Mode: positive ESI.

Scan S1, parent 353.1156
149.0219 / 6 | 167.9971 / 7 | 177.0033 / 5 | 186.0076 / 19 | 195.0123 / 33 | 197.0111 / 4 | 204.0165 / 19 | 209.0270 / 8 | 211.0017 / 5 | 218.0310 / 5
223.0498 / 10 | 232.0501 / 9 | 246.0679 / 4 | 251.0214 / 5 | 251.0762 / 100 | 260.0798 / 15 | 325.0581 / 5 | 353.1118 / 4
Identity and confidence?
Reads as calcium adduct ion (CaC16H22N2O3Na+). Estimated probability 0.59. RT 317 s.

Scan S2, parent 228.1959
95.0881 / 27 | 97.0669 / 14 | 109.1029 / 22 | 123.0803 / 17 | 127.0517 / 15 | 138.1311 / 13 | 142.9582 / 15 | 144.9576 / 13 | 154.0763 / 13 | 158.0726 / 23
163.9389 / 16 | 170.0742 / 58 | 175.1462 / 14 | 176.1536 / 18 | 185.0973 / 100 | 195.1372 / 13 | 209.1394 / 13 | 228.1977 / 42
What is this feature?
Best ion formula, uncertain: C13H26NO2+. Much of the strong signal is not assigned to this ion. RT 304 s.

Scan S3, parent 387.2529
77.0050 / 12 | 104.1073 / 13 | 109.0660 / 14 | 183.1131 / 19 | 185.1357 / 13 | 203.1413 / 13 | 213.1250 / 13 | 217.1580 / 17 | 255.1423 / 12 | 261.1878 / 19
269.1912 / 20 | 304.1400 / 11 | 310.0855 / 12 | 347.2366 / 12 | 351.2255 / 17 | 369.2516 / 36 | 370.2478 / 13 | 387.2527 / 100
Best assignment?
Best ion formula, uncertain: C24H35O4+. RT 321 s.

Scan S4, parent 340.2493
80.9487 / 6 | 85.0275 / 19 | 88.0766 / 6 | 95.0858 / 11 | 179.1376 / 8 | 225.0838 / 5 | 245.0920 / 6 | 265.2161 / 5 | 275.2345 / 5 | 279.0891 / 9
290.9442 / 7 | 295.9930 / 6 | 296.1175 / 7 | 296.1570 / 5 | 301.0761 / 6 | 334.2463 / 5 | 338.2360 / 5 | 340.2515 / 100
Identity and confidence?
Best ion formula, uncertain: C19H34NO4+. RT 306 s.

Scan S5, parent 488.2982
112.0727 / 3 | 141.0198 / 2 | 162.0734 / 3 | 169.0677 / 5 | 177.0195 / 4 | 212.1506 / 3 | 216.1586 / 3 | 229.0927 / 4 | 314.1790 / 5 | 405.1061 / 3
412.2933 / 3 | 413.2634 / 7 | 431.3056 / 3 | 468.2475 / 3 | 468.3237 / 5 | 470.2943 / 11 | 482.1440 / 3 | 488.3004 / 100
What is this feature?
Best ion formula, uncertain: C26H43NNaO6+. RT 289 s.

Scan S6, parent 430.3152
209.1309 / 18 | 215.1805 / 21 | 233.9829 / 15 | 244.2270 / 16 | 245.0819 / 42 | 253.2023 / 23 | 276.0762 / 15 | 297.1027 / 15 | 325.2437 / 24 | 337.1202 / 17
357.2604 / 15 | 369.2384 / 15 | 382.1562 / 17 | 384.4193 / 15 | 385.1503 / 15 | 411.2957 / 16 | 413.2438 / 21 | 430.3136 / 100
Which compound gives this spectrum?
Unassigned. RT 323 s.

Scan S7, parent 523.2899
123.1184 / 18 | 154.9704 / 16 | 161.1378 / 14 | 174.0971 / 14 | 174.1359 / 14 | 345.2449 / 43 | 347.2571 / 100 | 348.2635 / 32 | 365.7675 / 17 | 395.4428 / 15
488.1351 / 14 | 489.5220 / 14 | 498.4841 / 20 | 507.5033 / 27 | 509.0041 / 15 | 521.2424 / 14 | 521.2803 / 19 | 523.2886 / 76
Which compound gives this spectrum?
Best ion formula, uncertain: C26H44NaO9+. This scan alone may not settle the call. Much of the strong signal is not assigned to this ion. RT 304 s.

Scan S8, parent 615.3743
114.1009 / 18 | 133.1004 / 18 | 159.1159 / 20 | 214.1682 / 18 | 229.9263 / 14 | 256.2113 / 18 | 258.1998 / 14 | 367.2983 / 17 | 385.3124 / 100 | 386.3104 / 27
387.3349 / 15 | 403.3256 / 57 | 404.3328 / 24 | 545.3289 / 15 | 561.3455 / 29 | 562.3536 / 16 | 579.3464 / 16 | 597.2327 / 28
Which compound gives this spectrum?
The ion is C32H55O11+. This scan alone may not settle the call. RT 287 s.

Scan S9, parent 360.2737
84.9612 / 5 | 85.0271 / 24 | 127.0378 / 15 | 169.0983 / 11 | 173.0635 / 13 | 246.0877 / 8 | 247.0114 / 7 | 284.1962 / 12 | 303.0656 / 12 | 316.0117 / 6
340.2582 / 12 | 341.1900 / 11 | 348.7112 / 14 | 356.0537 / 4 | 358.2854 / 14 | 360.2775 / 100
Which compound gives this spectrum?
Best ion formula, uncertain: C19H38NO5+. This scan alone may not settle the call. RT 298 s.

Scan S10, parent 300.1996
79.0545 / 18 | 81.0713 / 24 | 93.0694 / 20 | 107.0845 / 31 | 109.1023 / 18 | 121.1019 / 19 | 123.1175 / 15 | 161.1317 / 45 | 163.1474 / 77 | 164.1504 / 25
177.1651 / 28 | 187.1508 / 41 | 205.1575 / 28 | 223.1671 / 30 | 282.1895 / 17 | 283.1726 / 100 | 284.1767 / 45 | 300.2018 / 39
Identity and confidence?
Best ion formula, uncertain: C16H30NO2S+. This scan alone may not settle the call. RT 313 s.

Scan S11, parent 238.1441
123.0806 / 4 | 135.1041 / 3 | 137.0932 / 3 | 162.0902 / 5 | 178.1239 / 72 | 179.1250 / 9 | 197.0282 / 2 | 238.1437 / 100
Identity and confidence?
Ion C13H20NO3+, likely [M+H]+ of C13H19NO3; structure open. Estimated probability 0.84. RT 299 s.
Peaks: 123.0806 C8H11O+; 178.1239 C11H16NO+ loss of C2H4O2; 238.1437 precursor

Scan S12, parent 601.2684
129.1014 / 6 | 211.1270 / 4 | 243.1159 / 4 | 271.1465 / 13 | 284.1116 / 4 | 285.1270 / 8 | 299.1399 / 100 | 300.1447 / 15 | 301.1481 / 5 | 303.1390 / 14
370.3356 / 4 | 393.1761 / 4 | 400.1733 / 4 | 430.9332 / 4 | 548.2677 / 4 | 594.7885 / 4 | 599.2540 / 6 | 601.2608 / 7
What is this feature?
Ion C33H37N4O7+, likely [M+H]+ of C33H36N4O7; structure open. Estimated probability 0.87. RT 320 s.
Peaks: 243.1159 C19H15+; 271.1465 C16H19N2O2+; 299.1399 C17H19N2O3+; 303.1390 C21H19O2+

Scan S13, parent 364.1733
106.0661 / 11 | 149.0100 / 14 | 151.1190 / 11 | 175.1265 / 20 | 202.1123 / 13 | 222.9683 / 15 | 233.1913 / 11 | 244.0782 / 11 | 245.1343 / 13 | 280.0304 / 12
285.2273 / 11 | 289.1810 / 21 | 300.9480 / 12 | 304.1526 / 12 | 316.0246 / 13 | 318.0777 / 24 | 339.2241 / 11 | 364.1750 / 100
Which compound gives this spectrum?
Neutral losses: C2H4O2 to 304.1526. Low-mass fragments fit 106.0661 C7H8N+. RT 312 s.

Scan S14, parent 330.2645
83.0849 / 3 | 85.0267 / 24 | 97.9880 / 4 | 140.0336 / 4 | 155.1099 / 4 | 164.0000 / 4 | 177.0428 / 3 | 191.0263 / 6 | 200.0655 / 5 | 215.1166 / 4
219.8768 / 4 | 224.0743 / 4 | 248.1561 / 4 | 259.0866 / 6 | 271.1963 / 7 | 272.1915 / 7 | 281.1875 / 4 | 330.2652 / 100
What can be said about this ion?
Best ion formula, uncertain: C18H36NO4+. RT 313 s.

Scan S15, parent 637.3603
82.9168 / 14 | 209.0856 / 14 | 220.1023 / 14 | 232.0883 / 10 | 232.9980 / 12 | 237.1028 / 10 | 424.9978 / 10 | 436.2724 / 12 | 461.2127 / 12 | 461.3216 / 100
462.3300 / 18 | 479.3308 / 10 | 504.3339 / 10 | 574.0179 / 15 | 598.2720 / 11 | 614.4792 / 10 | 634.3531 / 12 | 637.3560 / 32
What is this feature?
Best ion formula, uncertain: C32H54NaO11+. This scan alone may not settle the call. RT 286 s.

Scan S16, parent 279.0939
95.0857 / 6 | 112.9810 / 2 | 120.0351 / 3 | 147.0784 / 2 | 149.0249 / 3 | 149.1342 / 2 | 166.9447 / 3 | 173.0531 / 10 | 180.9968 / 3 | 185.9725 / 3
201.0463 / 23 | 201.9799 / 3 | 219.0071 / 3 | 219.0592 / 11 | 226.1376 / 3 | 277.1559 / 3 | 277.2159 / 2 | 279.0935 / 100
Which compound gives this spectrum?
Tentatively Triphenylphosphine oxide, O=P(c1ccccc1)(c1ccccc1)c1ccccc1 (C18H15OP, [M+H]+). RT 305 s.

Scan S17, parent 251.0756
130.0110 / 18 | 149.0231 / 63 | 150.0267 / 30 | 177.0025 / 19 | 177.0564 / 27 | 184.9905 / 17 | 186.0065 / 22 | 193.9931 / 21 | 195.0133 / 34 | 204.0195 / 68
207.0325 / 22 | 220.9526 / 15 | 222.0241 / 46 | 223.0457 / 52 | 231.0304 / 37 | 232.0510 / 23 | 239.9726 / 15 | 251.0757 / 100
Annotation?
Neutral losses: C2H4 to 223.0457, C4H8 to 195.0133. RT 316 s.

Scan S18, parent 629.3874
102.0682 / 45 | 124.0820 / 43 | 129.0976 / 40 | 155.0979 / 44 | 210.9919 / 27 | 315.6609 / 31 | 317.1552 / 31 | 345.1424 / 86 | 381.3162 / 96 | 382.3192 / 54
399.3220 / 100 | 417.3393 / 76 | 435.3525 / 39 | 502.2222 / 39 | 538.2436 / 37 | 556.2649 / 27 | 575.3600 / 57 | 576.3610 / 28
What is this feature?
Best ion formula, uncertain: C33H57O11+. This scan alone may not settle the call. RT 307 s.

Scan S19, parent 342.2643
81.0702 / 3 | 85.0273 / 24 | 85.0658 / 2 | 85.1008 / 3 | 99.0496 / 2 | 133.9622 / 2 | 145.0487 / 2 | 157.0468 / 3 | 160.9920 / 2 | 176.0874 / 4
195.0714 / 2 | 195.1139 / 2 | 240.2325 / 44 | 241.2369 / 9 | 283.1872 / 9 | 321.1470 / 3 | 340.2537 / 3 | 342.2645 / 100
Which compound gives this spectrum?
The ion is C19H36NO4+. This scan alone may not settle the call. Estimated probability 0.96. RT 321 s.
Peaks: 81.0702 C6H9+; 85.0658 C5H9O+; 85.1008 C6H13+; 240.2325 C15H30NO+; 342.2645 precursor

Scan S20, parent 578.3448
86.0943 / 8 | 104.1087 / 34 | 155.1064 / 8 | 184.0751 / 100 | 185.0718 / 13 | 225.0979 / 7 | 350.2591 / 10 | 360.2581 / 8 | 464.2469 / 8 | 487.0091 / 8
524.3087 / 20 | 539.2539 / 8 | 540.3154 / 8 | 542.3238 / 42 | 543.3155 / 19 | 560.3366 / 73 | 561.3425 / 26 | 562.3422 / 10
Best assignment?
A weak lead: LPC 20:3;O2, C28H52NO9P, [M+H]+. Estimated probability 0.73. RT 295 s.
Peaks: 155.1064 C9H15O2+; 184.0751 C12H10NO+; 542.3238 C28H49NO7P+ loss of 2 H2O; 560.3366 C28H51NO8P+ loss of H2O

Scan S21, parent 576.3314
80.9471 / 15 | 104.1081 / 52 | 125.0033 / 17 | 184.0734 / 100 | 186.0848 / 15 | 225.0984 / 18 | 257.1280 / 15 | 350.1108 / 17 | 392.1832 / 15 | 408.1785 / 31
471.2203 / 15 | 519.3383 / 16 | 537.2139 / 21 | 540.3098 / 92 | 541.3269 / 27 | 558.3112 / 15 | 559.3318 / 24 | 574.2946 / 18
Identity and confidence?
Best ion formula, uncertain: C28H51NO9P+. RT 285 s.

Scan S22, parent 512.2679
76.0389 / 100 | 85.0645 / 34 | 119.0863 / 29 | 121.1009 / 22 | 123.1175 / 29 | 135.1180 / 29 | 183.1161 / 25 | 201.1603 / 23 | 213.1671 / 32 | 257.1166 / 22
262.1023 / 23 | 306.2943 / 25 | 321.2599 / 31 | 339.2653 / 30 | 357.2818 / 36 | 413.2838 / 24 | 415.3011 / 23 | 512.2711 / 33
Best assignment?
Best ion formula, uncertain: C26H42NO7S+. RT 302 s.

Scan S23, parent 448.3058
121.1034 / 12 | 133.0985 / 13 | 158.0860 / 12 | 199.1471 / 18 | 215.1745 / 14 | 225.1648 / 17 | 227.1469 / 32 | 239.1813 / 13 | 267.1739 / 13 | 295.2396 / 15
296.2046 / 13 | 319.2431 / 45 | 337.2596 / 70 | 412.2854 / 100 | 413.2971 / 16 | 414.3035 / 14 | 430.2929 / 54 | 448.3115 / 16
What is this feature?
The ion is C26H42NO5+. This scan alone may not settle the call. RT 289 s.

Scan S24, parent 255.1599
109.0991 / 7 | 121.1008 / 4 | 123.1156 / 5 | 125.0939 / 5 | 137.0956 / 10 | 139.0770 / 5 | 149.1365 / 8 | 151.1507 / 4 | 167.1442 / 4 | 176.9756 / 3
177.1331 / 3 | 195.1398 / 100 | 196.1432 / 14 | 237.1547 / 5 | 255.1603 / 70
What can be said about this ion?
Ion C14H23O4+, likely [M+H]+ of C14H22O4; structure open. This scan alone may not settle the call. Estimated probability 0.75. RT 303 s.
Peaks: 137.0956 C9H13O+; 167.1442 C11H19O+ loss of C3H4O3; 195.1398 C12H19O2+ loss of C2H4O2; 255.1603 precursor

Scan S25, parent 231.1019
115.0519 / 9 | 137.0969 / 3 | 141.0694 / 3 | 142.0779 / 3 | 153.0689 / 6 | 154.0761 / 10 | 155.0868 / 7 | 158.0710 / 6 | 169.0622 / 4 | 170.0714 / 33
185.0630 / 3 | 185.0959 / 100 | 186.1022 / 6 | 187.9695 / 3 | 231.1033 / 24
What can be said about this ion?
Ion C14H15O3+, likely [M+H]+ of C14H14O3; structure open. Class: Naphthalenes. This scan alone may not settle the call. Estimated probability 0.93. RT 303 s.
Peaks: 155.0868 C12H11+ loss of C2H4O3; 185.0959 C13H13O+ loss of CH2O2; 231.1033 precursor

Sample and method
Organism or sample type: Homo sapiens
Instrument: maXis 4G
Preparation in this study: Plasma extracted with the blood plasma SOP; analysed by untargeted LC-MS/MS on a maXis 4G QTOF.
Material: blood plasma
Clinical group: liver cirrhosis
Project: Nobel twin study blood plasma
